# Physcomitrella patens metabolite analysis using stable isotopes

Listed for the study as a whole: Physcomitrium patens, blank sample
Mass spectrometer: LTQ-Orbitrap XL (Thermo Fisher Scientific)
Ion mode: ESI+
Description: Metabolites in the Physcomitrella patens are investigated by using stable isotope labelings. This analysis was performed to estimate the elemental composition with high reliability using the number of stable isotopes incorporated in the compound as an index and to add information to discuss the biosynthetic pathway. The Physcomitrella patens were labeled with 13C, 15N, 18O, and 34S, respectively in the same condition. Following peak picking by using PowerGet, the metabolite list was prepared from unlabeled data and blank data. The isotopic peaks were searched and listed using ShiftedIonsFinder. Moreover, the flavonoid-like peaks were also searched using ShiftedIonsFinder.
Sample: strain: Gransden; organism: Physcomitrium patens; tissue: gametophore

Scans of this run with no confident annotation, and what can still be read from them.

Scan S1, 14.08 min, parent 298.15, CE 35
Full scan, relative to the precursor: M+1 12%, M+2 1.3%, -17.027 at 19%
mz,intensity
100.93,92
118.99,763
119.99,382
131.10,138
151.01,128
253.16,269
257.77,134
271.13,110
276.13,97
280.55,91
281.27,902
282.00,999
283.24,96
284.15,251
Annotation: Best ion formula, uncertain: C11H24NO8+. The call may need more than this one scan.

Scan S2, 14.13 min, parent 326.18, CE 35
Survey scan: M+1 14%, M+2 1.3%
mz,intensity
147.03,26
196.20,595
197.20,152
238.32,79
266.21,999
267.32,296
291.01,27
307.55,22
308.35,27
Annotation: Best ion formula, uncertain: C13H28NO8+. The call may need more than this one scan.

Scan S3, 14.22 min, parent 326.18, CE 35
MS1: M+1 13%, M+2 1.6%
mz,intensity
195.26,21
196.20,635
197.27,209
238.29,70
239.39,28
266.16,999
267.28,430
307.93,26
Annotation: Best ion formula, uncertain: C13H28NO8+. The call may need more than this one scan.

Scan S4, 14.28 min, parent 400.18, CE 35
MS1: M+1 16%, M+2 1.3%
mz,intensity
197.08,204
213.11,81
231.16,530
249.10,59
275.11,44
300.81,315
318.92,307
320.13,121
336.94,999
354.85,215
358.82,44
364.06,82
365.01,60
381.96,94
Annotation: Best ion formula, uncertain: C15H30NO11+. The call may need more than this one scan.

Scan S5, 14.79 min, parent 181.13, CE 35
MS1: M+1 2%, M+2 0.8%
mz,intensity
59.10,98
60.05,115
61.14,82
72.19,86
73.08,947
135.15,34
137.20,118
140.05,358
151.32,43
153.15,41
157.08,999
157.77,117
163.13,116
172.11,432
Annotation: Reads as multiply charged ion. Another ion of the same compound would help confirm this.

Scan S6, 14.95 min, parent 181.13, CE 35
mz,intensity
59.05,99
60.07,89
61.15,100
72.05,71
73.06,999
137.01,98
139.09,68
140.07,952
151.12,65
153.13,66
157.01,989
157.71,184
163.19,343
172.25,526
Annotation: Reads as multiply charged ion. Another ion of the same compound would help confirm this.

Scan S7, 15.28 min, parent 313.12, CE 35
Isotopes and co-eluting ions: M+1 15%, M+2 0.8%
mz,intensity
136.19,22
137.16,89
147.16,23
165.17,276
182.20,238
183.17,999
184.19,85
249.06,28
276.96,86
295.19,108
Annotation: Best ion formula, uncertain: C17H17N2O4+. The call may need more than this one scan.

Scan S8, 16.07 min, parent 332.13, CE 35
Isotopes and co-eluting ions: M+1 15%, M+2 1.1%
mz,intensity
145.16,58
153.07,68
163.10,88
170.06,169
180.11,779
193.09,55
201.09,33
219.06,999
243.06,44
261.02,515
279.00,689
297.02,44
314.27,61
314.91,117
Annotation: Best ion formula, uncertain: C14H22NO8+. The call may need more than this one scan.

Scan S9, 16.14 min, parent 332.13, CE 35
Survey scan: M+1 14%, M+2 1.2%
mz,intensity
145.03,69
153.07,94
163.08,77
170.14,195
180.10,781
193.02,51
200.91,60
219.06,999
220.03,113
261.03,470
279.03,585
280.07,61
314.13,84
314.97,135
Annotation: Best ion formula, uncertain: C14H22NO8+. The call may need more than this one scan.

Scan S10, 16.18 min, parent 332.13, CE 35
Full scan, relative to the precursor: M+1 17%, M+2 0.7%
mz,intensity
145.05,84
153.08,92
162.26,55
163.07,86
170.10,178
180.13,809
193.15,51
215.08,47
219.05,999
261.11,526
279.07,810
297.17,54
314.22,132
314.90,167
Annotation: Best ion formula, uncertain: C14H22NO8+. The call may need more than this one scan.

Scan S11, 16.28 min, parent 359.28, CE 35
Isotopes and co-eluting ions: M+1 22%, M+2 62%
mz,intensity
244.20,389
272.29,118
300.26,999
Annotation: Best ion formula, uncertain: C21H35N4O+. This scan alone may not settle the call.

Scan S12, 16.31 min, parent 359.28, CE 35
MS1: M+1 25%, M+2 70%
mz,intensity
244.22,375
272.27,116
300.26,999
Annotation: Best ion formula, uncertain: C21H35N4O+. This scan alone may not settle the call.

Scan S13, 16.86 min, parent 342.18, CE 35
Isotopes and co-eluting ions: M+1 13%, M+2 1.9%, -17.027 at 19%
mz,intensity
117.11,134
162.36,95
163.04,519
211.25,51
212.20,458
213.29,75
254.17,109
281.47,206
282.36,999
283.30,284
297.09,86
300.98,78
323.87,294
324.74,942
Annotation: Best ion formula, uncertain: C13H28NO9+. The call may need more than this one scan.

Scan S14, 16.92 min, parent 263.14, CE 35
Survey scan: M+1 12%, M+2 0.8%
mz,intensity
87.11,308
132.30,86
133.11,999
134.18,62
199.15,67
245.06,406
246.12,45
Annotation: Best ion formula, uncertain: C14H19N2O3+. The call may need more than this one scan.

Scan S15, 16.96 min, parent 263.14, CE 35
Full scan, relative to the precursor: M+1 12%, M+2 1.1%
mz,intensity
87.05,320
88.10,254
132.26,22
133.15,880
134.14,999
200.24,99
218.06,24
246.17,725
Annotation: Best ion formula, uncertain: C14H19N2O3+. The call may need more than this one scan.
